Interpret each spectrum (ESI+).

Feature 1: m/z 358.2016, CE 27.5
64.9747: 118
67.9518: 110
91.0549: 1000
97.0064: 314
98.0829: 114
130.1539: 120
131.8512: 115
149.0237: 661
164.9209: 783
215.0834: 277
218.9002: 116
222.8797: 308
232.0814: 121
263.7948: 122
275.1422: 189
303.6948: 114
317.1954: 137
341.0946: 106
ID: Tentative composition C21H28NO4+. This spectrum alone may not be enough to confirm it. Much of the strong signal is not assigned to this ion. Elutes at 371 s.

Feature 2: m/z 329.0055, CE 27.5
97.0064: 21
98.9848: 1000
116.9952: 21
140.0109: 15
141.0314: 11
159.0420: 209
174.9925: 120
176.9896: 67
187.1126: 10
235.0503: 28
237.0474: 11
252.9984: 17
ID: Tentative composition C9H19Cl3O4P+. What was isolated is the M+2 isotope of that ion. Elutes at 371 s.

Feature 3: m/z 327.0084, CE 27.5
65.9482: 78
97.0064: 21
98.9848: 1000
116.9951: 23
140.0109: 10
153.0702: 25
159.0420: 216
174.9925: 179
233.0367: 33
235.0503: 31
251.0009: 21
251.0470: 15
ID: Tentative composition C9H19Cl3O4P+. Elutes at 371 s.

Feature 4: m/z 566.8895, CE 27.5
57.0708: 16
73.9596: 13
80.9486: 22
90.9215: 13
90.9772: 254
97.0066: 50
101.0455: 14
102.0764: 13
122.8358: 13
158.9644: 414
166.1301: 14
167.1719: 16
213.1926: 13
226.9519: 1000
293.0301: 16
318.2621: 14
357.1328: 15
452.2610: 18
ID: Likely inorganic or metal-containing ion. Confidence 0.80. Elutes at 372 s.

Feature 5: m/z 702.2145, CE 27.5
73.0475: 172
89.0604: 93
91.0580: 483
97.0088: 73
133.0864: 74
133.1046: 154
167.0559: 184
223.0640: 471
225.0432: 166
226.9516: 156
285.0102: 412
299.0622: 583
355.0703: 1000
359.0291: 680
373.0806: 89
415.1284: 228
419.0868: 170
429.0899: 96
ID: Likely siloxane background ion. Confidence 0.95. Elutes at 374 s.

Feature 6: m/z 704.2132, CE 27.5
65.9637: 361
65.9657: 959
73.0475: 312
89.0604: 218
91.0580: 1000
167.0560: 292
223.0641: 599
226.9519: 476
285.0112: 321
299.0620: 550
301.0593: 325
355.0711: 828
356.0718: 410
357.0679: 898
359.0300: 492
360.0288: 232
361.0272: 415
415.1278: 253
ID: Fragments with one fitting formula: 89.0604 C4H9O2+. Often a marker: 89.0604 (polyethylene glycol unit); isomers are possible. Formula: undetermined. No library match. Elutes at 376 s.

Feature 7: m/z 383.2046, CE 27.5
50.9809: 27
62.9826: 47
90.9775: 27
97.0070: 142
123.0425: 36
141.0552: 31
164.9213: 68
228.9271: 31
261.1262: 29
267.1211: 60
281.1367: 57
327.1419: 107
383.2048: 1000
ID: Ion formula C18H32NaO7+; adduct and structure open. This scan alone may not settle the call. Elutes at 376 s.

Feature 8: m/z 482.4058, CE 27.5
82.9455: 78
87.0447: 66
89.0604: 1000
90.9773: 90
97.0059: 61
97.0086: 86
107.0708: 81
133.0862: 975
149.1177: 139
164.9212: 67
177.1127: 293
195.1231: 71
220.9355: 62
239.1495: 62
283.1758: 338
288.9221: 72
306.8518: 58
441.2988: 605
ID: C25H56NO7+; most likely C25H52O7 as [M+NH4]+. No structure assigned. Confidence 0.87. The spectrum may be mixed. Elutes at 376 s.
Chance of each structure for C25H52O7 [M+NH4]+: CCCCCCCCCCCCCOCCOCCOCCOCCOCCOCCO 0.27 | CCCCCCCCCCCC(C)OCCOCCOCCOCCOCCOCCO (in silico) 0.08 | none of these 0.65
Peak assignments: 87.0447 C4H7O2+ | 107.0708 C4H11O3+ | 149.1177 C7H17O3+ | 195.1231 C8H19O5+ | 239.1495 C10H23O6+ | 283.1758 C12H27O7+

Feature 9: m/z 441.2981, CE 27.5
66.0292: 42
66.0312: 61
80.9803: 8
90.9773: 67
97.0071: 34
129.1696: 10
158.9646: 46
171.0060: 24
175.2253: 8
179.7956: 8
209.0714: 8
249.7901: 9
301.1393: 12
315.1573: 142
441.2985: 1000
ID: Tentative composition C26H42NaO4+. This scan alone may not settle the call. Elutes at 376 s.

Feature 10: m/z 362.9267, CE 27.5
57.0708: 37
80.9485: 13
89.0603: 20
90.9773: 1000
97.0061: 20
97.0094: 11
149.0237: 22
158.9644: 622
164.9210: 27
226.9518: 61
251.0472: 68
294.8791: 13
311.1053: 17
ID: Reads as salt cluster ion (C5H5O10Na6+). Confidence 0.94. Elutes at 377 s.

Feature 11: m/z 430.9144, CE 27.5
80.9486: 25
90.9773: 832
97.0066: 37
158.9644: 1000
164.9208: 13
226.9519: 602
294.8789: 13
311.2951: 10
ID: Reads as salt cluster ion (C6H6O12Na7+). Confidence 0.84. Elutes at 377 s.

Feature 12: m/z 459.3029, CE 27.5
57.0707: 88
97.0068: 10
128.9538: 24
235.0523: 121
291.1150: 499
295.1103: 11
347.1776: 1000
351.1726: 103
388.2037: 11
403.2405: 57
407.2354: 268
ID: [M+H]+ of C28H43O3P; best candidate, uncertain: bis(2,4-ditert-butylphenyl) hydrogen phosphite, CC(C)(C)c1ccc(OP(O)Oc2ccc(C(C)(C)C)cc2C(C)(C)C)c(C(C)(C)C)c1. Likely class: Benzene and substituted derivatives. Confidence 0.60. Elutes at 377 s.
Chance of each structure for C28H43O3P [M+H]+: bis(2,4-ditert-butylphenyl) hydrogen phosphite, CC(C)(C)c1ccc(OP(O)Oc2ccc(C(C)(C)C)cc2C(C)(C)C)c(C(C)(C)C)c1 0.60 | none of these 0.40
Peak assignments: 57.0707 C4H9+ | 235.0523 C12H12O3P+ | 291.1150 C16H20O3P+ | 347.1776 C20H28O3P+ | 403.2405 C24H36O3P+ (loss of C4H8)

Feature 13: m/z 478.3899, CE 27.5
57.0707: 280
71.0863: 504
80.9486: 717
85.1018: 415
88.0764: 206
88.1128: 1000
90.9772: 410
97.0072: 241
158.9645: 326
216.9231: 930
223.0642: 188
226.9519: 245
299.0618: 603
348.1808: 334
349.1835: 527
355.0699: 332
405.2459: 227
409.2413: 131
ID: Tentative composition C29H52NO4+. Much of the strong signal is not assigned to this ion. The spectrum may be mixed. Elutes at 378 s.

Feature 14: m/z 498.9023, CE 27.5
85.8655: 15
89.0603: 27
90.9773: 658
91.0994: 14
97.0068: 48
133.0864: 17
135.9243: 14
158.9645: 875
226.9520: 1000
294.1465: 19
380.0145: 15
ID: Reads as salt cluster ion (C7H3O10F6Na6+). Confidence 0.96. Elutes at 380 s.

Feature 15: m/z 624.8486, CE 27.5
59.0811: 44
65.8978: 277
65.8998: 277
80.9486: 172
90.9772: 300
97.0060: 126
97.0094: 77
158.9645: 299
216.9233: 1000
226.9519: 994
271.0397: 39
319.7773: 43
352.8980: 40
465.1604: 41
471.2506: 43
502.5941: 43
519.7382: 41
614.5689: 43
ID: Likely inorganic or metal-containing ion. Confidence 0.80. Elutes at 381 s.

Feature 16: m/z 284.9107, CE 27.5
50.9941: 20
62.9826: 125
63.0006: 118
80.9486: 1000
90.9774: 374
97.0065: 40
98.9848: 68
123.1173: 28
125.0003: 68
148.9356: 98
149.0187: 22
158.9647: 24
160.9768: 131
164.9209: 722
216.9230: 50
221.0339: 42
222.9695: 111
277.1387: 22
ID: Likely inorganic or metal-containing ion. Confidence 0.80. The spectrum may be mixed. Elutes at 381 s.

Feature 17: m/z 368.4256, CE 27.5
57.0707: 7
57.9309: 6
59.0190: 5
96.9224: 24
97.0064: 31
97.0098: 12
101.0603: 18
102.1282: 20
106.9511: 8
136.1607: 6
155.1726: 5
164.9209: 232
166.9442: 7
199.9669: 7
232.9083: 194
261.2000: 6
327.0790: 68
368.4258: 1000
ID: Tentative composition C25H54N+. Elutes at 382 s.

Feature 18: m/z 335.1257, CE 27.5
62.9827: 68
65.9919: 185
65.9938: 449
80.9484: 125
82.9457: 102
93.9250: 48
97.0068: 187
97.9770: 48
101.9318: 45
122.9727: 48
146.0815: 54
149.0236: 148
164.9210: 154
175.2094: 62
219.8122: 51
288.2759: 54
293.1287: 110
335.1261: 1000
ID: Ion formula C19H20NaO4+; adduct and structure open. This ion alone may not settle the call. Elutes at 383 s.

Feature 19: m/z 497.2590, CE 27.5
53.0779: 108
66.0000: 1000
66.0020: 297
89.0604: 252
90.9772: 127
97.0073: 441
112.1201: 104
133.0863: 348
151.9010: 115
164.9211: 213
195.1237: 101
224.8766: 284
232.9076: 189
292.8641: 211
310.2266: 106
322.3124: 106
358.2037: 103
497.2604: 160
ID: Tentative composition C28H43KO3P+. This ion alone may not settle the call. Much of the strong signal is not assigned to this ion. Elutes at 384 s.

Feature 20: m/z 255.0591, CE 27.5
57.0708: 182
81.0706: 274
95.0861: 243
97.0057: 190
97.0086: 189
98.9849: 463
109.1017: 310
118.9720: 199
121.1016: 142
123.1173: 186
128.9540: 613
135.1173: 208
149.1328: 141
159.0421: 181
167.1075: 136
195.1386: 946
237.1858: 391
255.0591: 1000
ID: Formula: undetermined. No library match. Elutes at 384 s.

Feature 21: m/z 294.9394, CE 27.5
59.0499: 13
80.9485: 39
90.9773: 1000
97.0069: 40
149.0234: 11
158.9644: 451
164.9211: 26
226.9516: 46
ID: Likely inorganic or metal-containing ion. Confidence 0.80. Elutes at 385 s.

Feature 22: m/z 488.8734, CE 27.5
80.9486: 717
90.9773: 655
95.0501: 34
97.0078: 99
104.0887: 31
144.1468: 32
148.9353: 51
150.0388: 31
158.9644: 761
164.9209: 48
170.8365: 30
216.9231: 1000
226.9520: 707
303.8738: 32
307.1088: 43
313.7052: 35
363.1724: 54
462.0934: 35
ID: Likely inorganic or metal-containing ion. Confidence 0.80. Elutes at 385 s.

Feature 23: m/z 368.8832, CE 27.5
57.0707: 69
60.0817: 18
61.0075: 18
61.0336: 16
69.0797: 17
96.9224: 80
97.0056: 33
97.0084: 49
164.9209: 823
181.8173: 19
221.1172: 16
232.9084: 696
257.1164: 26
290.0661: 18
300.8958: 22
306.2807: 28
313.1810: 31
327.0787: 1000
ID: Likely inorganic or metal-containing ion. Confidence 0.80. The spectrum may be mixed. Elutes at 386 s.

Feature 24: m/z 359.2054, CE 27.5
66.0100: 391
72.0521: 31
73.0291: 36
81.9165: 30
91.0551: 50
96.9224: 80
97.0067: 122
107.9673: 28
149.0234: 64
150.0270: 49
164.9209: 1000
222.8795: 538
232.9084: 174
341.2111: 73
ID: Tentative composition C21H28NO4+. What was isolated is the M+1 isotope of that ion. The spectrum may be mixed. Elutes at 386 s.

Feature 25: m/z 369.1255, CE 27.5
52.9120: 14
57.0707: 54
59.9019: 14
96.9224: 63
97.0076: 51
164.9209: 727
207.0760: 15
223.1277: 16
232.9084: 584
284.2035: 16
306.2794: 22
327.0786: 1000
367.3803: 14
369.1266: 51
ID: C21H22O4P+; most likely C21H21O4P as [M+H]+. No structure assigned. The spectrum may be mixed. Elutes at 386 s.

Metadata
Source: Homo sapiens
Mass spectrometer: Thermo Q Exactive Orbitrap
Extract: ACN phase
Material: Adipocyte spheroids
Strain: TERT-hWA
Time: day 12
Treatment: adipogenic differentiation cocktail
Method: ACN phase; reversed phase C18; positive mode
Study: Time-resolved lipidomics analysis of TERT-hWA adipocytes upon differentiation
